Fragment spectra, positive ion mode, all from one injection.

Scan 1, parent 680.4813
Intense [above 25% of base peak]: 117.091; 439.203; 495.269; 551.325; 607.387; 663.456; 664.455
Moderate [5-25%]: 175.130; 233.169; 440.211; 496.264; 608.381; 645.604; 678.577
Best ion formula, uncertain: C42H67NO4P+. This scan alone may not settle the call. Observed at 749 s.
Assigned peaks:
  439.203 = C26H32O4P+
  495.269 = C30H40O4P+
  496.264 = C29H39NO4P+
  551.325 = C34H48O4P+
  607.387 = C38H56O4P+ (loss of C4H11N)
  608.381 = C37H55NO4P+ (loss of C5H12)
  663.456 = C42H64O4P+ (loss of NH3)

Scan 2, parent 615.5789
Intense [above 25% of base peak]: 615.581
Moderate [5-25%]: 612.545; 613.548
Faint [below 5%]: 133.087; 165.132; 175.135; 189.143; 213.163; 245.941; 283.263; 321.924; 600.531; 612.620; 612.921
The ion is C38H76N2NaO2+. This ion alone may not settle the call. Observed at 755 s.

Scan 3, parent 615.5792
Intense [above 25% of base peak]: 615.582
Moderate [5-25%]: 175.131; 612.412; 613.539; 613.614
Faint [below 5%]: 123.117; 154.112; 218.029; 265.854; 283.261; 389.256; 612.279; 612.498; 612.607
The ion is C38H76N2NaO2+. This ion alone may not settle the call. Observed at 756 s.

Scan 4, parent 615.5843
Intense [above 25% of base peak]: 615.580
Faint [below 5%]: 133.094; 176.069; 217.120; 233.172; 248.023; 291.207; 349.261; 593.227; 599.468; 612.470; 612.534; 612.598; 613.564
The ion is C38H76N2NaO2+. This ion alone may not settle the call. Observed at 758 s.

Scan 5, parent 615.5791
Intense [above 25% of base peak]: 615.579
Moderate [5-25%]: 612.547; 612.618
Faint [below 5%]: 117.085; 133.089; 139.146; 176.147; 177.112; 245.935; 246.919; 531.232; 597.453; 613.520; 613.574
The ion is C38H76N2NaO2+. This ion alone may not settle the call. Observed at 758 s.

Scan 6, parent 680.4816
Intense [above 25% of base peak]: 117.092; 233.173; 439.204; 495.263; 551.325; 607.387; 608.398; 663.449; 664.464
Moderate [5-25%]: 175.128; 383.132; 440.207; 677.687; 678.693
[M+NH4]+ of C42H63O4P, probably Tris(2,4-di-tert-butylphenyl)phosphate, CC(C)(C)c1ccc(OP(=O)(Oc2ccc(C(C)(C)C)cc2C(C)(C)C)Oc2ccc(C(C)(C)C)cc2C(C)(C)C)c(C(C)(C)C)c1. Class: Organic phosphoric acids and derivatives. Observed at 759 s.
Assigned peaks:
  439.204 = C26H32O4P+
  495.263 = C30H40O4P+
  551.325 = C34H48O4P+
  607.387 = C38H56O4P+ (loss of C4H11N)
  663.449 = C42H64O4P+ (loss of NH3)
Ranked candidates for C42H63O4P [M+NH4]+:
  Tris(2,4-di-tert-butylphenyl)phosphate, CC(C)(C)c1ccc(OP(=O)(Oc2ccc(C(C)(C)C)cc2C(C)(C)C)Oc2ccc(C(C)(C)C)cc2C(C)(C)C)c(C(C)(C)C)c1: 76%
  none of these: 24%

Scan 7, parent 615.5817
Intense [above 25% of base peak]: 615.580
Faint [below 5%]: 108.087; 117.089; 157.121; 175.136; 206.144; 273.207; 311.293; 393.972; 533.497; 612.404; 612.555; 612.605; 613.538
The ion is C38H76N2NaO2+. This ion alone may not settle the call. Observed at 759 s.

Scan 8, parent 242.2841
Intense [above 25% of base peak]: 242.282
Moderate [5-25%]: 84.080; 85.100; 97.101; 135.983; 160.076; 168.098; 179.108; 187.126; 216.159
Best ion formula, uncertain: C16H36N+. Observed at 761 s.

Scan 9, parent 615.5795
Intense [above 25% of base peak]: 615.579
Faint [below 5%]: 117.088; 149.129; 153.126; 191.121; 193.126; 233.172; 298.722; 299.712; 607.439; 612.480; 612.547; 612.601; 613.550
The ion is C38H76N2NaO2+. This ion alone may not settle the call. Observed at 766 s.

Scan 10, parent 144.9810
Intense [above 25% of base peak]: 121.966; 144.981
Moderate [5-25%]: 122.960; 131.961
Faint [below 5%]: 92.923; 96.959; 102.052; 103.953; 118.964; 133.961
Likely inorganic or metal-containing ion. Observed at 771 s.

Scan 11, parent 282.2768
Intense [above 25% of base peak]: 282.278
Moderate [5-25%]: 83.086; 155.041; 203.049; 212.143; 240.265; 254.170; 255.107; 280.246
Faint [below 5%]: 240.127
Best ion formula, uncertain: C18H36NO+. Possibly formed in the source. Observed at 773 s.

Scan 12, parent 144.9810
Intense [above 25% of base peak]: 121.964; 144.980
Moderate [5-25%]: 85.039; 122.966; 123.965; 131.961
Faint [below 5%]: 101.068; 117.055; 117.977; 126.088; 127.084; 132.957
Likely inorganic or metal-containing ion. Observed at 775 s.

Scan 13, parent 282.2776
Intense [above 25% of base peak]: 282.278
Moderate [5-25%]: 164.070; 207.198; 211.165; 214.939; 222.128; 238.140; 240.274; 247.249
Best ion formula, uncertain: C18H36NO+. Observed at 778 s.

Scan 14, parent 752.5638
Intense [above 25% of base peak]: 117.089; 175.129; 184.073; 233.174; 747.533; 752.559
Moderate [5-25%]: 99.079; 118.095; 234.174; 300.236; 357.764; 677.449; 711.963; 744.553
Best ion formula, uncertain: C43H79NO7P+. This scan alone may not settle the call. Observed at 782 s.

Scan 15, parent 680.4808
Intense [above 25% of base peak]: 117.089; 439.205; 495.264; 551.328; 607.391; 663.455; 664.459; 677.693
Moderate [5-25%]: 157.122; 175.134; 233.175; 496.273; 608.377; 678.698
[M+NH4]+ of C42H63O4P, probably Tris(2,4-di-tert-butylphenyl)phosphate, CC(C)(C)c1ccc(OP(=O)(Oc2ccc(C(C)(C)C)cc2C(C)(C)C)Oc2ccc(C(C)(C)C)cc2C(C)(C)C)c(C(C)(C)C)c1. Observed at 786 s.
Assigned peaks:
  439.205 = C26H32O4P+
  495.264 = C30H40O4P+
  551.328 = C34H48O4P+
  607.391 = C38H56O4P+ (loss of C4H11N)
  663.455 = C42H64O4P+ (loss of NH3)
Ranked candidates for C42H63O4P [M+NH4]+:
  Tris(2,4-di-tert-butylphenyl)phosphate, CC(C)(C)c1ccc(OP(=O)(Oc2ccc(C(C)(C)C)cc2C(C)(C)C)Oc2ccc(C(C)(C)C)cc2C(C)(C)C)c(C(C)(C)C)c1: 80%
  none of these: 20%

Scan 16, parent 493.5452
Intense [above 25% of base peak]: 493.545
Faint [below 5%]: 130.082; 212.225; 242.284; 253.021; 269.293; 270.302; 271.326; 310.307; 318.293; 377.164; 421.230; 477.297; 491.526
Formula candidates: C33H69N2+, score 0.10. Observed at 786 s.

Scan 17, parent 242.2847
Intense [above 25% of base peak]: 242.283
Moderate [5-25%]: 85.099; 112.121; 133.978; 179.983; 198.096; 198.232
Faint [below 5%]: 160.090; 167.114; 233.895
Best ion formula, uncertain: C16H36N+. Observed at 788 s.

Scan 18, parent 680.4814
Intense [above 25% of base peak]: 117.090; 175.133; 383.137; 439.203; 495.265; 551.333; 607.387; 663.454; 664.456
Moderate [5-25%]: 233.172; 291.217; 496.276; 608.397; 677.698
[M+NH4]+ of C42H63O4P, probably Tris(2,4-di-tert-butylphenyl)phosphate, CC(C)(C)c1ccc(OP(=O)(Oc2ccc(C(C)(C)C)cc2C(C)(C)C)Oc2ccc(C(C)(C)C)cc2C(C)(C)C)c(C(C)(C)C)c1. Observed at 789 s.
Assigned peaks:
  383.137 = C22H24O4P+
  439.203 = C26H32O4P+
  495.265 = C30H40O4P+
  607.387 = C38H56O4P+ (loss of C4H11N)
  663.454 = C42H64O4P+ (loss of NH3)
Ranked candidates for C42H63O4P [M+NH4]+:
  Tris(2,4-di-tert-butylphenyl)phosphate, CC(C)(C)c1ccc(OP(=O)(Oc2ccc(C(C)(C)C)cc2C(C)(C)C)Oc2ccc(C(C)(C)C)cc2C(C)(C)C)c(C(C)(C)C)c1: 81%
  none of these: 19%

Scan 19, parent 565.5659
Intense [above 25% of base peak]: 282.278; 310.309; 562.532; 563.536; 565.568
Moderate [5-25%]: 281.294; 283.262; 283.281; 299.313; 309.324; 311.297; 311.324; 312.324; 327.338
Best ion formula, uncertain: C36H73N2O2+. Observed at 789 s.
Assigned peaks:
  281.294 = C18H37N2+
  282.278 = C18H36NO+
  283.262 = C18H35O2+
  309.324 = C20H41N2+
  310.309 = C20H40NO+
  312.324 = C20H42NO+
  327.338 = C20H43N2O+
  565.568 = C36H73N2O2+ (precursor)
Ranked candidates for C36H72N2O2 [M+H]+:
  N-[2-(hexadecanoylamino)ethyl]octadecanamide, CCCCCCCCCCCCCCCCCC(=O)NCCNC(=O)CCCCCCCCCCCCCCC: 20%
  N-[4-(hexadecanoylamino)butyl]hexadecanamide, CCCCCCCCCCCCCCCC(=O)NCCCCNC(=O)CCCCCCCCCCCCCCC: 15%
  none of these: 65%

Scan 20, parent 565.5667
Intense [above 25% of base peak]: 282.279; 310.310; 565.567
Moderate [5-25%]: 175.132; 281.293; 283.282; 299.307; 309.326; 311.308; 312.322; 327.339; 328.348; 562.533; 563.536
Best ion formula, uncertain: C36H73N2O2+. Observed at 791 s.
Assigned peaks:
  281.293 = C18H37N2+
  282.279 = C18H36NO+
  299.307 = C18H39N2O+
  309.326 = C20H41N2+
  310.310 = C20H40NO+
  311.308 = C19H39N2O+
  327.339 = C20H43N2O+
  565.567 = C36H73N2O2+ (precursor)
Ranked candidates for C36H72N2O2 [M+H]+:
  N-[2-(hexadecanoylamino)ethyl]octadecanamide, CCCCCCCCCCCCCCCCCC(=O)NCCNC(=O)CCCCCCCCCCCCCCC: 20%
  N-[4-(hexadecanoylamino)butyl]hexadecanamide, CCCCCCCCCCCCCCCC(=O)NCCCCNC(=O)CCCCCCCCCCCCCCC: 7%
  2-[2-(octadecanoylamino)ethyl]hexadecanamide, CCCCCCCCCCCCCCCCCC(=O)NCCC(CCCCCCCCCCCCCC)C(N)=O: 3%
  none of these: 70%

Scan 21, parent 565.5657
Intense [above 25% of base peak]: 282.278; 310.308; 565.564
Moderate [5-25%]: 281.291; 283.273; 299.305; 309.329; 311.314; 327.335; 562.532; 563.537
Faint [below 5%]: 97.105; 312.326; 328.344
Likely N-[2-(hexadecanoylamino)ethyl]octadecanamide, CCCCCCCCCCCCCCCCCC(=O)NCCNC(=O)CCCCCCCCCCCCCCC or a close isomer (C36H72N2O2, [M+H]+). Class: Fatty Acyls. Observed at 792 s.
Assigned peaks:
  282.278 = C18H36NO+
  283.273 = C17H35N2O+
  299.305 = C18H39N2O+
  310.308 = C20H40NO+
  312.326 = C20H42NO+
  327.335 = C20H43N2O+
  565.564 = C36H73N2O2+ (precursor)
Ranked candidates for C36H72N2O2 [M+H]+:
  N-[2-(hexadecanoylamino)ethyl]octadecanamide, CCCCCCCCCCCCCCCCCC(=O)NCCNC(=O)CCCCCCCCCCCCCCC: 74%
  none of these: 26%

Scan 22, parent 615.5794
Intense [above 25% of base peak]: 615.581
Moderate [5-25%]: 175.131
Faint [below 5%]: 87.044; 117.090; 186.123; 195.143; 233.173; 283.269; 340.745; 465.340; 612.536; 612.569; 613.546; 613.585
The ion is C38H76N2NaO2+. This ion alone may not settle the call. Observed at 795 s.

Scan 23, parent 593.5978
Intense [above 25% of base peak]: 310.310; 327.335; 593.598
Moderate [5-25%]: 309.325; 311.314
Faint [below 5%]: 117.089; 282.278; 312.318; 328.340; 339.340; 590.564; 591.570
[M+H]+ of C38H76N2O2; a weak lead is CCCCCCCCCCCCCCCCCC(=O)NCCNC(=O)CCCCCCCCCCCCCCCCC or something close to it. Class: Fatty Acyls. Observed at 796 s.
Assigned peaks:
  309.325 = C20H41N2+
  310.310 = C20H40NO+
  327.335 = C20H43N2O+
  593.598 = C38H77N2O2+ (precursor)
Ranked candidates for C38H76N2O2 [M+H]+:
  CCCCCCCCCCCCCCCCCC(=O)NCCNC(=O)CCCCCCCCCCCCCCCCC: 44%
  none of these: 56%

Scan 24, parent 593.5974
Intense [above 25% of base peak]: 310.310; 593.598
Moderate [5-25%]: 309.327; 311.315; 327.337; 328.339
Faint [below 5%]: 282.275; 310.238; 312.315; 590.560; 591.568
[M+H]+ of C38H76N2O2; a weak lead is CCCCCCCCCCCCCCCCCC(=O)NCCNC(=O)CCCCCCCCCCCCCCCCC or something close to it. Class: Fatty Acyls. Observed at 797 s.
Assigned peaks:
  309.327 = C20H41N2+
  310.310 = C20H40NO+
  327.337 = C20H43N2O+
  593.598 = C38H77N2O2+ (precursor)
Ranked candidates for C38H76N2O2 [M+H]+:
  CCCCCCCCCCCCCCCCCC(=O)NCCNC(=O)CCCCCCCCCCCCCCCCC: 44%
  none of these: 56%

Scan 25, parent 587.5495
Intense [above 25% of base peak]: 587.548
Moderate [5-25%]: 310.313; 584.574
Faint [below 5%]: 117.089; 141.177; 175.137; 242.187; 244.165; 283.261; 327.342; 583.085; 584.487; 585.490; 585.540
The ion is C36H72N2NaO2+. This ion alone may not settle the call. Observed at 797 s.

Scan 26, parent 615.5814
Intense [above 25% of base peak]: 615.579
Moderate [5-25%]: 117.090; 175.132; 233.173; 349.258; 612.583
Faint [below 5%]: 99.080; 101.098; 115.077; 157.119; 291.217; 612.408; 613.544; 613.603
The ion is C38H76N2NaO2+. This ion alone may not settle the call. Observed at 798 s.

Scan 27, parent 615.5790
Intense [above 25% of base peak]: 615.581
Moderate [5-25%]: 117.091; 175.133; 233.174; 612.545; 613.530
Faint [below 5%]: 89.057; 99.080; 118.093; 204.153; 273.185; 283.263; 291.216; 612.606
Likely CCCCCCCCCCCCCCCCCC(=O)NCCNC(=O)CCCCCCCCCCCCCCCCC or a close isomer (C38H76N2O2, [M+Na]+). Class: Fatty Acyls. This ion alone may not settle the call. Observed at 799 s.
Assigned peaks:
  99.080 = C6H11O+
  117.091 = C6H13O2+
  283.263 = C18H35O2+
  615.581 = C38H76N2NaO2+ (precursor)

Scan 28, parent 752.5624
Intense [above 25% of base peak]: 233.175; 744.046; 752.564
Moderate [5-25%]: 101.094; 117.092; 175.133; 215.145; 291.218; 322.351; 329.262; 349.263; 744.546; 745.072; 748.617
The ion is C43H79NO7P+. This scan alone may not settle the call. Observed at 799 s.

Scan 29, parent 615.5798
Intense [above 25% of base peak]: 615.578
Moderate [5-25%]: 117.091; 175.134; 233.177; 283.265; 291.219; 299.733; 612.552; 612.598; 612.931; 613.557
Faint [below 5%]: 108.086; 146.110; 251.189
The ion is C38H76N2NaO2+. This ion alone may not settle the call. Observed at 800 s.

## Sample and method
Sample origin: Homo sapiens
Acquired on: maXis
Clinical group: cystic fibrosis
Method: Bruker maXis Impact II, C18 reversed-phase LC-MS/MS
Material: sputum
Extract: ethyl acetate and methanol
Dataset: Longitudinal CF Sputum Samples
MassIVE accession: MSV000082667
